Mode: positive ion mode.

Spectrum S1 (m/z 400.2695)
70.0654:11 72.0811:6 86.0964:11 107.0867:6(C8H11+)
109.1012:6(C8H13+) 121.1027:6 126.0220:19 131.0874:8
133.1015:6(C10H13+) 145.1031:15 147.1170:13(C11H15+) 151.0757:6(C9H11O2+)
151.1120:6(C10H15O+) 159.1188:18 161.1325:18(C12H17+) 163.1122:7(C11H15O+)
165.0931:9 173.1350:7 203.1068:8(C13H15O2+ (C8H23NO4 lost)) 215.1069:7(C14H15O2+ (C7H23NO4 lost))
217.1225:9(C14H17O2+ (C7H21NO4 lost)) 231.1374:12 241.1253:6 251.1832:6
259.1323:34 265.1940:12(C20H25+ (CH13NO6 lost)) 283.2098:13 293.1943:5(C14H29O6+ (C7H9N lost))
311.1994:46(C21H27O2+ (H11NO4 lost)) 312.2024:12 329.2104:100(C21H29O3+ (H9NO3 lost)) 330.2137:29
347.2213:45(C21H31O4+ (2 H2O + NH3 lost)) 348.2246:11 382.2603:6(C21H36NO5+ (H2O lost)) 384.1474:15
Likely formula C21H34O6 ([M+NH4]+, ion C21H38NO6+). A better scan would help confirm this. Estimated probability 0.80. Retention 3.0 min.

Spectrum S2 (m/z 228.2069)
57.0708:5(C4H9+ (C8H17N3O lost)) 69.0705:2 70.0659:6(C4H8N+ (C8H18N2O lost)) 72.0810:100(C4H10N+ (C8H16N2O lost))
73.0848:4 79.0546:3 81.0699:13(C6H9+ (C6H17N3O lost)) 83.0497:2
83.0859:2 86.0973:4(C5H12N+ (C7H14N2O lost)) 91.0548:4(C7H7+ (C5H19N3O lost)) 95.0862:2
97.0658:6(C6H9O+ (C6H17N3 lost)) 105.0699:8(C8H9+ (C4H17N3O lost)) 107.0866:5(C8H11+ (C4H15N3O lost)) 109.0660:2
119.0856:9(C9H11+ (C3H15N3O lost)) 121.1012:9(C9H13+ (C3H13N3O lost)) 123.1170:12(C9H15+ (C3H11N3O lost)) 133.1030:5
147.1170:52 148.1219:6 156.1382:55(C9H18NO+ (C3H8N2 lost)) 157.1014:9
157.1418:8 163.9421:4 165.1274:23 175.1118:12
183.1494:56(C10H19N2O+ (C2H7N lost)) 184.1550:6 193.1251:6
Tentative composition C12H26N3O+. This spectrum alone may not be enough to confirm it. Estimated probability 0.79. Retention 3.0 min.

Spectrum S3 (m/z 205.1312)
56.9655:2 91.0548:2 113.9647:2 115.9649:1
116.0542:5 119.0499:1 131.9750:2 137.0617:1
144.0087:2 145.0666:2 147.0818:2 165.0565:2
178.1203:71(C9H17NNaO+ (HCN lost)) 179.1264:9 182.0249:2 205.1312:100(C10H18N2NaO+ (precursor))
Tentative composition C10H18N2NaO+. Estimated probability 0.85. Retention 3.0 min.

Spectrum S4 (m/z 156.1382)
55.0547:3 57.0703:21(C4H9+ (C5H9NO lost)) 72.0810:100(C4H10N+ (C5H8O lost)) 73.0843:5
97.0075:5 106.9919:7 112.1121:2 125.0026:16
Likely formula C9H17NO ([M+H]+, ion C9H18NO+). Estimated probability 0.81. Retention 3.0 min.

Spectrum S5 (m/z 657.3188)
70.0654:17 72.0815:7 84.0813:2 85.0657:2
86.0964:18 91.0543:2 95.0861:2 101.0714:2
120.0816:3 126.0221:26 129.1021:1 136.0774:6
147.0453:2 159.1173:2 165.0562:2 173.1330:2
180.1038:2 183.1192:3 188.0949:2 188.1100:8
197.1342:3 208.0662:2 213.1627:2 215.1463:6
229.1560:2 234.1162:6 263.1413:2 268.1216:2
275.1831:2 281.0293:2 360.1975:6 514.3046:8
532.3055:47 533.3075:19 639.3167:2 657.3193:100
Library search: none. No confident formula. Fragments with one fitting formula: 120.0816 C8H10N+, 86.0964 C5H12N+, 72.0815 C4H10N+, 70.0654 C4H8N+. Often a marker: 86.0964 (leucine or isoleucine immonium), 70.0654 (proline immonium); isomers are possible. Retention 3.0 min.

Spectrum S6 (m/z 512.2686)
70.0654:15(C4H8N+) 72.0809:19(C4H10N+) 86.0965:17(C5H12N+) 119.0870:5
120.0822:6 126.0220:48(C2H8NO3S+) 147.1181:5 157.1014:7(C12H13+)
171.1187:4 171.1515:5 183.1195:5(C11H19S+) 197.1358:6(C12H21S+)
199.1481:10(C15H19+) 208.0671:12 209.1326:100(C16H17+) 210.1359:20
211.1510:5(C13H23S+) 215.1452:5(C12H23OS+) 227.1468:10(C13H23OS+) 229.1590:5(C16H21O+)
315.2118:8(C24H27+ (C2H15NO7S lost)) 316.2194:4 333.2206:32(C24H29O+ (C2H13NO6S lost)) 334.2238:7
335.2358:16(C24H31O+ (C2H11NO6S lost)) 351.2318:25(C24H31O2+ (C2H11NO5S lost)) 352.2350:8 353.2464:9(C24H33O2+ (C2H9NO5S lost))
369.2507:5 458.2458:6 460.2510:8 476.2475:21(C26H38NO5S+ (2 H2O lost))
477.2587:5 478.2625:12 494.2686:6 496.2812:5
Tentative composition C26H42NO7S+. Likely class: Steroids and steroid derivatives. Estimated probability 0.78. Retention 3.0 min.

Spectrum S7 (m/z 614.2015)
70.0659:8(C4H8N+) 72.0810:10(C4H10N+) 86.0965:16(C5H12N+) 120.0821:4
126.0220:26(C2H8NO3S+) 128.0185:2 136.0774:3 148.0039:100
159.1187:3 199.1494:3 208.0668:3 209.1348:3
213.1650:5(C16H21+) 227.1465:3 319.2474:4 337.2511:7
338.2615:5 373.2225:3 391.2243:9 409.2347:13(C24H34NaO4+)
410.2462:4 462.2675:15 463.2701:9(C24H40NaO7+ (C2HNO3S2 lost)) 464.2732:3
478.2675:2 480.2756:12 481.2779:6 516.2465:4
518.2560:6(C26H41NNaO6S+ (O4S lost)) 534.2520:13(C26H41NNaO7S+ (SO3 lost)) 535.2626:4 536.2726:3
Likely formula C26H41NO10S2 ([M+Na]+, ion C26H41NNaO10S2+). Another ion of the same compound would help confirm this. Estimated probability 0.74. Retention 3.0 min.

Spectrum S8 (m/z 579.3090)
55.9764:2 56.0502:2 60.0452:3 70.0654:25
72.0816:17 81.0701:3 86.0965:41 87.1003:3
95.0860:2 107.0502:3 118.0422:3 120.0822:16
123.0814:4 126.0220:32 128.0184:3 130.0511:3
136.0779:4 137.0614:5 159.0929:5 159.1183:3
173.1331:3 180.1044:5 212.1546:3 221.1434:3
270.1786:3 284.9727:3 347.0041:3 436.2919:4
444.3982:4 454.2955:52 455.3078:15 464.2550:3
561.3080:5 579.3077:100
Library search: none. No confident formula. Fragments with one fitting formula: 123.0814 C8H11O+, 107.0502 C7H7O+, 86.0965 C5H12N+, 81.0701 C6H9+, 72.0816 C4H10N+, 70.0654 C4H8N+, 60.0452 C2H6NO+. Often a marker: 86.0965 (leucine or isoleucine immonium), 70.0654 (proline immonium); isomers are possible. Retention 3.0 min.

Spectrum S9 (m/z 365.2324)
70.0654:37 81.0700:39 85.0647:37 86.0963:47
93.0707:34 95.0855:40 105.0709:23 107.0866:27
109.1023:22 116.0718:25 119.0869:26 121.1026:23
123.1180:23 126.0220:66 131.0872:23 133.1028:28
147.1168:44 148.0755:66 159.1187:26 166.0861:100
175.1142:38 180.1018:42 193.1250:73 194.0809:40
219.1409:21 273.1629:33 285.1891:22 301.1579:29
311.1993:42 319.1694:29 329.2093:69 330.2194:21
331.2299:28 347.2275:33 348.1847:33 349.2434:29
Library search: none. No confident formula. Precursor loses 3 H2O to 311.1993. Fragments with one fitting formula: 147.1168 C11H15+, 123.1180 C9H15+, 109.1023 C8H13+, 107.0866 C8H11+, 105.0709 C8H9+, 95.0855 C7H11+, 93.0707 C7H9+, 86.0963 C5H12N+, 81.0700 C6H9+, 70.0654 C4H8N+. Often a marker: 86.0963 (leucine or isoleucine immonium), 70.0654 (proline immonium); isomers are possible. Retention 3.0 min.

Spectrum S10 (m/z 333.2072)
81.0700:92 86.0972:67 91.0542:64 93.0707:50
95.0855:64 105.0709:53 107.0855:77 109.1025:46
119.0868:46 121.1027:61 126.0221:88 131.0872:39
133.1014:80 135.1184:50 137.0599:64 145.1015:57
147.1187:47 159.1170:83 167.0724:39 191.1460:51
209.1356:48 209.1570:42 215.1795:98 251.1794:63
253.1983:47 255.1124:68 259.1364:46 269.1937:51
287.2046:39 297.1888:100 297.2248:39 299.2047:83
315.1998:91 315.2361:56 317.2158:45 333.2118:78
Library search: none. No confident formula. Fragments with one fitting formula: 159.1170 C12H15+, 145.1015 C11H13+, 133.1014 C10H13+, 107.0855 C8H11+, 105.0709 C8H9+, 95.0855 C7H11+, 93.0707 C7H9+, 91.0542 C7H7+, 86.0972 C5H12N+, 81.0700 C6H9+. Often a marker: 91.0542 (benzyl or tropylium), 86.0972 (leucine or isoleucine immonium); isomers are possible. Retention 3.0 min.

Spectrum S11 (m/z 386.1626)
81.0700:2 126.0220:9(C2H8NO3S+) 161.0959:4 165.0910:100(C10H13O2+)
166.0944:12 234.0791:13(C9H16NO4S+ (C9H12O2 lost)) 243.1373:3 261.1478:9(C16H21O3+ (C2H7NO3S lost))
386.1630:4(C18H28NO6S+ (precursor))
[M+H]+ of C18H27NO6S; best candidate, uncertain: alpha-CEHC taurine, Cc1c(C)c2c(c(C)c1O)CCC(C)(CCC(=O)NCCS(=O)(=O)O)O2. Estimated probability 0.68. Retention 3.0 min.
Structure candidates for C18H27NO6S [M+H]+, most likely first: alpha-CEHC taurine, Cc1c(C)c2c(c(C)c1O)CCC(C)(CCC(=O)NCCS(=O)(=O)O)O2: 68%; none of these: 32%

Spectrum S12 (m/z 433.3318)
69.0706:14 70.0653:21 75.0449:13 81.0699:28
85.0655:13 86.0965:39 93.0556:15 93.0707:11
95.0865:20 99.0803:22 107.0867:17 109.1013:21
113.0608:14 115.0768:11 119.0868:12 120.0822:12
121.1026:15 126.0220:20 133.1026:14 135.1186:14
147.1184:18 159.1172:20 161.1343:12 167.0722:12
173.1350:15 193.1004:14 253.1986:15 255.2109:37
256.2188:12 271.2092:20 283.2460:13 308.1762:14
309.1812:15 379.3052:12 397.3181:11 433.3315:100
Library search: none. No confident formula. Fragments with one fitting formula: 159.1172 C12H15+, 113.0608 C6H9O2+, 109.1013 C8H13+, 95.0865 C7H11+, 93.0707 C7H9+, 93.0556 C3H9O3+, 86.0965 C5H12N+, 85.0655 C5H9O+, 81.0699 C6H9+, 75.0449 C3H7O2+, 70.0653 C4H8N+, 69.0706 C5H9+. Often a marker: 86.0965 (leucine or isoleucine immonium), 70.0653 (proline immonium); isomers are possible. Retention 3.0 min.

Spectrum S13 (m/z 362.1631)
69.0703:3 81.0700:5(C6H9+) 83.0499:3 93.0699:3
95.0855:4(C7H11+) 97.0657:3 107.0855:8(C8H11+) 119.0871:3
121.1012:7(C9H13+) 124.0755:3 126.0221:6(C2H8NO3S+) 131.0871:3
133.1029:3 135.0804:7(C9H11O+) 135.1168:5(C10H15+) 137.0962:3
145.1013:3 148.0757:52(C9H10NO+) 149.0959:8(C10H13O+) 163.1479:14(C12H19+ (C4H9NO6S lost))
166.0862:67(C9H12NO2+ (C7H16O4S lost)) 173.1322:8(C13H17+ (C3H11NO6S lost)) 180.1018:3 191.1431:53(C13H19O+ (C3H9NO5S lost))
192.1466:9 194.0813:32(C10H12NO3+ (C6H16O3S lost)) 219.1379:100(C14H19O2+ (C2H9NO4S lost)) 220.1412:17
221.1561:3 231.1502:4 273.1589:24 291.1728:4
291.1996:3 301.1536:32(C14H23NO6+•) 319.1644:31 344.1525:13(C16H26NO5S+ (H2O lost))
Tentative composition C16H28NO6S+. Another ion of the same compound would help confirm this. Estimated probability 0.50. Retention 3.1 min.

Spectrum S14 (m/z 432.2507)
69.0707:11(C5H9+) 70.0660:11(C4H8N+) 81.0699:27(C6H9+) 86.0965:57(C5H12N+)
93.0706:10(C7H9+) 95.0864:16(C7H11+) 97.0653:8(C6H9O+) 99.0815:22(C6H11O+)
107.0868:14 109.1019:7(C8H13+) 119.0873:12 121.1025:12
123.1178:5(C9H15+) 126.0236:14 127.1132:5 133.1026:9
135.1187:11 141.1046:14 145.1030:14 147.1179:9(C11H15+)
166.0865:25(C9H12NO2+) 193.0974:48(C10H13N2O2+) 205.0998:6(C16H13+) 253.1979:10
255.2144:15 263.1752:32(C15H23N2O2+ (C8H11NO3 lost)) 271.2079:11 289.1593:11(C21H21O+ (C2H13N3O4 lost))
289.2190:6 301.1548:7(C17H21N2O3+ (C6H13NO2 lost)) 307.1695:17(C21H23O2+ (C2H11N3O3 lost)) 308.1720:100(C16H24N2O4+•)
309.1812:25(C16H25N2O4+ (C7H9NO lost)) 319.1639:25(C17H23N2O4+ (C6H11NO lost)) 397.3155:6 432.2493:68(C23H34N3O5+ (precursor))
Tentative composition C23H34N3O5+. Another ion of the same compound would help confirm this. Estimated probability 0.86. Retention 3.1 min.

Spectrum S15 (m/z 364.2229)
69.0707:3 81.0707:3 86.0972:3 93.0708:2
95.0864:3 107.0855:3 109.1023:3 121.1026:3
123.0817:3 124.0759:5(C7H10NO+) 125.0974:3 126.0220:14
135.0821:2 148.0758:75(C9H10NO+) 149.0816:8 149.1347:2
166.0863:100(C9H12NO2+ (C10H18N2O2 lost)) 167.0898:11 180.1024:4 191.1459:2
194.0814:43(C10H12NO3+ (C9H18N2O lost)) 195.0849:5 219.1377:3 220.1447:3
221.1549:4 223.1698:3 231.1523:3 259.1483:3
273.1591:39(C16H21N2O2+ (C3H9NO2 lost)) 274.1624:7 291.1692:11(C16H23N2O3+ (C3H7NO lost)) 301.1536:46(C17H21N2O3+ (C2H9NO lost))
302.1566:10 319.1646:44(C17H23N2O4+ (C2H7N lost)) 320.1685:10 346.1726:2
Tentative composition C19H30N3O4+. A better scan would help confirm this. Estimated probability 0.82. Retention 3.1 min.

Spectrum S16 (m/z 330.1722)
67.0550:7(C5H7+) 69.0702:12(C5H9+) 81.0700:24(C6H9+) 83.0864:8(C6H11+)
93.0698:26(C7H9+) 95.0855:42(C7H11+) 97.0657:8(C6H9O+) 97.1023:7(C7H13+)
99.0815:9(C6H11O+) 105.0710:10(C8H9+) 107.0855:100(C8H11+) 108.0901:9
109.1012:36(C8H13+) 119.0855:14(C9H11+) 121.1012:45(C9H13+) 123.0819:10
123.1184:7 126.0221:41(C2H8NO3S+) 131.0874:9 133.1014:13(C10H13+ (C6H15NO4S lost))
135.1171:14(C10H15+ (C6H13NO4S lost)) 145.1012:22(C11H13+ (C5H15NO4S lost)) 147.1170:20(C11H15+ (C5H13NO4S lost)) 149.0981:16
149.1325:90(C11H17+ (C5H11NO4S lost)) 150.1360:12 159.1190:9 163.1115:30(C11H15O+ (C5H13NO3S lost))
177.1663:27 187.1481:33(C14H19+ (C2H9NO4S lost)) 205.1587:87(C14H21O+ (C2H7NO3S lost)) 206.1623:21
208.0640:21(C7H14NO4S+ (C9H14 lost)) 269.0842:7 295.2054:12 313.2205:14
Tentative composition C16H28NO4S+. A better scan would help confirm this. Estimated probability 0.77. Retention 3.1 min.

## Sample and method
Source: Mus musculus
MS platform: Q-Exactive
Preparation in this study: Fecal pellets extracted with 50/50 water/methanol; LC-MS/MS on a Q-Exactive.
Run details: genotype: LDLR knockout; cage: 10; material: feces; medium: high-fat diet; time: collection 8; treatment: intermittent hypoxia (IHH); setting: In chamber; dose: 4 weeks; extract: 50/50 water/methanol; latitude and longitude as deposited: 32.84 N, 117.26 W
Data set: Mouse Fecal Metabolites
Keywords: Mouse, Fecal, Feces
